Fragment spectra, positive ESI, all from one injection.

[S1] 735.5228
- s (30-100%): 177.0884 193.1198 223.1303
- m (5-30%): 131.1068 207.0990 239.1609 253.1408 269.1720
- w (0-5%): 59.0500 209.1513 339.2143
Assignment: Candidate ion formulas, none certain: C37H76NaO12+ (98% of fragment height). Fragments with one fitting formula: 131.1068 C7H15O2+. RT = 8.1 min

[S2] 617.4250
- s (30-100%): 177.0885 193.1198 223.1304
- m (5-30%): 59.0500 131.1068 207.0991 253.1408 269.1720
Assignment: Fragments with one fitting formula: 131.1068 C7H15O2+, 59.0500 C3H7O+. RT = 8.1 min

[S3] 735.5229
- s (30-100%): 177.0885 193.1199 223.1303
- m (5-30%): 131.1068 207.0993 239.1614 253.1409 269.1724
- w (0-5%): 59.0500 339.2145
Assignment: Candidate ion formulas, none certain: C37H76NaO12+ (98% of fragment height). Fragments with one fitting formula: 131.1068 C7H15O2+. RT = 8.1 min

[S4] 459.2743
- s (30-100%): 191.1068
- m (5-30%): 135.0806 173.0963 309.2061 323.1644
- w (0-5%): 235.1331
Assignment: [M+H]+ of C27H38O6, probably CCCCOCCOCC(O)COc1ccc(C(C)(C)c2ccc(OCC3CO3)cc2)cc1. Class: Benzene and substituted derivatives. Confidence 0.70. RT = 8.1 min.
Assigned peaks: 309.2061 C18H29O4+ (*C(C)(C)c1ccc(OCC(O)COCCOCCCC)cc1); 191.1068 C12H15O2+ (*C(C)(C)c1ccc(OCC2CO2)cc1); 173.0963 C12H13O+; 135.0806 C9H11O+
Possible structures for C27H38O6 [M+H]+ (probability): CCCCOCCOCC(O)COc1ccc(C(C)(C)c2ccc(OCC3CO3)cc2)cc1: 0.70; something else: 0.30

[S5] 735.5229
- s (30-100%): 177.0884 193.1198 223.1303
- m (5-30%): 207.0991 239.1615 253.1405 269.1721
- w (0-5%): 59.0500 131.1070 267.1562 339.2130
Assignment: Candidate ion formulas, none certain: C37H76NaO12+ (96% of fragment height). RT = 8.1 min

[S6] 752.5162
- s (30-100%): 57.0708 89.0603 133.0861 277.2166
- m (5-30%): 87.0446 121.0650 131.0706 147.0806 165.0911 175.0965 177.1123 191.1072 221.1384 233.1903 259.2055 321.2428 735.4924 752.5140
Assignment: [M+NH4]+ of C38H70O13, probably CC(C)(C)CC(C)(C)c1ccc(OCCOCCOCCOCCOCCOCCOCCOCCOCCOCCOCCOCCO)cc1. Class: Benzene and substituted derivatives. Confidence 0.73. RT = 8.2 min.
Assigned peaks: 752.5140 C38H74NO13+ precursor; 735.4924 C38H71O13+ (loss of NH3); 321.2428 C20H33O3+ (*CCOCCOCCOc1ccc(C(C)(C)CC(C)(C)C)cc1); 277.2166 C18H29O2+ (*CCOCCOc1ccc(C(C)(C)CC(C)(C)C)cc1); 259.2055 C18H27O+; 233.1903 C16H25O+ (*CCOc1ccc(C(C)(C)CC(C)(C)C)cc1); 221.1384 C10H21O5+ (*CCOCCOCCOCCOCCO); 191.1072 C12H15O2+; 177.1123 C8H17O4+ (*CCOCCOCCOCCO); 175.0965 C8H15O4+; 165.0911 C10H13O2+; 147.0806 C10H11O+; 133.0861 C6H13O3+ (*CCOCCOCCO); 131.0706 C6H11O3+; 121.0650 C8H9O+; 89.0603 C4H9O2+ (*CCOCCO); 87.0446 C4H7O2+; 57.0708 C4H9+ (*C(C)(C)C)
Possible structures for C38H70O13 [M+NH4]+ (probability): CC(C)(C)CC(C)(C)c1ccc(OCCOCCOCCOCCOCCOCCOCCOCCOCCOCCOCCOCCO)cc1: 0.73; CCCCCCCCc1ccc(OCCOCCOCCOCCOCCOCCOCCOCCOCCOCCOCCOCCO)cc1: 0.04; something else: 0.23

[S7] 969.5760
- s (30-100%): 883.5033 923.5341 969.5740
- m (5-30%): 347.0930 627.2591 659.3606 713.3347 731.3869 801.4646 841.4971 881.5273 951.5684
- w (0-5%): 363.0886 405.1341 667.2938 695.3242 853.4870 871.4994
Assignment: Losses from the precursor: H2O to 951.5684, C2H6O to 923.5341. RT = 8.2 min

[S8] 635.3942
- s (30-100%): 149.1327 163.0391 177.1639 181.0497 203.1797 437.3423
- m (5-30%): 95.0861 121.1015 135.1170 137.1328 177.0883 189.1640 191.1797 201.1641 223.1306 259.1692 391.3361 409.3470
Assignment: [M+H]+ of C39H54O7; a weak lead is CC1(C)CCC2(C(=O)O)CCC3(C)C(=CCC4C5(C)CC(O)C(OC(=O)C=Cc6ccc(O)c(O)c6)C(C)(C)C5CCC43C)C2C1 or something close to it. Class: Prenol lipids. Confidence 0.50. RT = 8.2 min.
Assigned peaks: 437.3423 C30H45O2+; 409.3470 C29H45O+; 391.3361 C29H43+; 259.1692 C17H23O2+; 203.1797 C15H23+; 201.1641 C15H21+; 191.1797 C14H23+; 189.1640 C14H21+; 181.0497 C9H9O4+; 177.1639 C13H21+; 163.0391 C9H7O3+; 149.1327 C11H17+; 137.1328 C10H17+; 135.1170 C10H15+; 121.1015 C9H13+; 95.0861 C7H11+

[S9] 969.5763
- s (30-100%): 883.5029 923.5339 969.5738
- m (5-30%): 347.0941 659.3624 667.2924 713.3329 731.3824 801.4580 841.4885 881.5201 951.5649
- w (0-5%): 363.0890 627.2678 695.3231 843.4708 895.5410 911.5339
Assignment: Losses from the precursor: H2O to 951.5649, C2H6O to 923.5339. RT = 8.3 min

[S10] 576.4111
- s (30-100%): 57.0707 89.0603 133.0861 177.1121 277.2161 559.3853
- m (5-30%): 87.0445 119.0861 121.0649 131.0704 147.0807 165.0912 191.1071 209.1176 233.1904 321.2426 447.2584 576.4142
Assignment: [M+NH4]+ of C30H54O9; best candidate, uncertain: Anapoe-X-114, CC(C)(C)CC(C)(C)c1ccc(OCCOCCOCCOCCOCCOCCOCCOCCO)cc1. Confidence 0.53. RT = 8.3 min.
Assigned peaks: 576.4142 C30H58NO9+ precursor; 559.3853 C30H55O9+ (loss of NH3); 447.2584 C22H39O9+; 277.2161 C18H29O2+; 233.1904 C16H25O+; 209.1176 C12H17O3+; 191.1071 C12H15O2+; 177.1121 C8H17O4+; 165.0912 C10H13O2+; 147.0807 C10H11O+; 133.0861 C6H13O3+; 131.0704 C6H11O3+; 121.0649 C8H9O+; 119.0861 C9H11+; 89.0603 C4H9O2+; 87.0445 C4H7O2+; 57.0707 C4H9+
Possible structures for C30H54O9 [M+NH4]+ (probability): Anapoe-X-114, CC(C)(C)CC(C)(C)c1ccc(OCCOCCOCCOCCOCCOCCOCCOCCO)cc1: 0.53; CCCCCCCCc1ccc(OCCOCCOCCOCCOCCOCCOCCOCCO)cc1: 0.11; something else: 0.36

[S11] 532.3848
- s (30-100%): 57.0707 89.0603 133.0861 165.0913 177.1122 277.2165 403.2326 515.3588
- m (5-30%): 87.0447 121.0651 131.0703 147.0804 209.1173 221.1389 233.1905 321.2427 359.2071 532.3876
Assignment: [M+NH4]+ of C28H50O8, probably CC(C)(C)CC(C)(C)c1ccc(OCCOCCOCCOCCOCCOCCOCCO)cc1. Class: Benzene and substituted derivatives. Confidence 0.79. RT = 8.3 min.
Assigned peaks: 532.3876 C28H54NO8+ precursor; 515.3588 C28H51O8+ (loss of NH3); 403.2326 C20H35O8+ (*c1ccc(OCCOCCOCCOCCOCCOCCOCCO)cc1); 359.2071 C18H31O7+; 277.2165 C18H29O2+ (*CCOCCOc1ccc(C(C)(C)CC(C)(C)C)cc1); 233.1905 C16H25O+ (*CCOc1ccc(C(C)(C)CC(C)(C)C)cc1); 209.1173 C12H17O3+; 165.0913 C10H13O2+; 147.0804 C10H11O+; 131.0703 C6H11O3+; 121.0651 C8H9O+; 87.0447 C4H7O2+; 57.0707 C4H9+ (*C(C)(C)C)
Possible structures for C28H50O8 [M+NH4]+ (probability): CC(C)(C)CC(C)(C)c1ccc(OCCOCCOCCOCCOCCOCCOCCO)cc1: 0.79; something else: 0.21

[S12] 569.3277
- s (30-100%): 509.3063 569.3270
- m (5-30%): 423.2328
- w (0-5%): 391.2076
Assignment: Candidate ion formulas, none certain: C25H49N2O12+ (100% of fragment height); C37H45O5+ (94% of fragment height). Losses from the precursor: C2H4O2 to 509.3063. RT = 8.3 min

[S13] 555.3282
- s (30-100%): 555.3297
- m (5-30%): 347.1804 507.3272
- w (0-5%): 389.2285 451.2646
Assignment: Ion formula C31H48NaO7+; adduct and structure open. Another ion of the same compound would help confirm this. RT = 8.4 min

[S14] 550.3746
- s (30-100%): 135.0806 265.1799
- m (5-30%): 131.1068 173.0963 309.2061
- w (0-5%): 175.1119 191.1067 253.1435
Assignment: [M+NH4]+ of C31H48O7; best candidate, uncertain: CCCCOCCOCC(O)COc1ccc(C(C)(C)c2ccc(OCC(O)COCCCC)cc2)cc1. Class: Benzene and substituted derivatives. Confidence 0.65. RT = 8.4 min.
Assigned peaks: 309.2061 C18H29O4+; 265.1799 C16H25O3+; 173.0963 C12H13O+; 135.0806 C9H11O+; 131.1068 C7H15O2+
Possible structures for C31H48O7 [M+NH4]+ (probability): CCCCOCCOCC(O)COc1ccc(C(C)(C)c2ccc(OCC(O)COCCCC)cc2)cc1: 0.65; CC(C)COCCOCC(O)COc1ccc(C(C)(C)c2ccc(OCC(O)COCC(C)C)cc2)cc1 (in silico): 0.03; something else: 0.32

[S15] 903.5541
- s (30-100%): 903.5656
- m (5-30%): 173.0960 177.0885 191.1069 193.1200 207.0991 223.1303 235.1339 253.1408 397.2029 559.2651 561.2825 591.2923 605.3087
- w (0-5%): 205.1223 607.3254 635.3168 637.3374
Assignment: No confident match or formula. RT = 8.4 min

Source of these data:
Species: Quercus muehlenbergii
Mass spectrometer: Orbitrap Fusion
Material: stem
Setting: botanical garden, adult live plants
Dataset: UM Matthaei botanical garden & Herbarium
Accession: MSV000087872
